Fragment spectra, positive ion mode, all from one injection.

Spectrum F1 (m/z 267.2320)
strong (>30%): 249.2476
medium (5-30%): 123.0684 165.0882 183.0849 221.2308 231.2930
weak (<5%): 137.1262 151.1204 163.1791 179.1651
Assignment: Composition C17H31O2+; not identified further. This scan alone may not settle the call. Some main peaks are unassigned, so the spectrum may be mixed. Observed at 19.5 min.

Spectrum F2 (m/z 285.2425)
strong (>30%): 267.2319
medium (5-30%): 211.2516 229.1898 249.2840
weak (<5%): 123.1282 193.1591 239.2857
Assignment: Tentative composition C17H33O3+. Estimated probability 0.87. Observed at 19.6 min.
Fragment ions: 267.2319: C17H31O2+
Structure candidates for C17H32O3 [M+H]+, most likely first: 10% 9-Keto heptadecylic acid, CCCCCCCCC(=O)CCCCCCCC(=O)O; 90% something else

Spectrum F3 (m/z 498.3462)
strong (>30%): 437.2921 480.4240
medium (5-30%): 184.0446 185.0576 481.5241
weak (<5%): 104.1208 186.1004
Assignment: Tentative composition C24H51NO7P+. The selected precursor is its M+2 isotope peak. Observed at 19.6 min.

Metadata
Species: Homo sapiens
Instrument: LTQ Orbitrap Velos
Material: primary lung fibroblasts
Method: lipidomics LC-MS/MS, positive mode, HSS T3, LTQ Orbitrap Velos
Treatment: mock infection (no virus)
Time: 48 h
Project: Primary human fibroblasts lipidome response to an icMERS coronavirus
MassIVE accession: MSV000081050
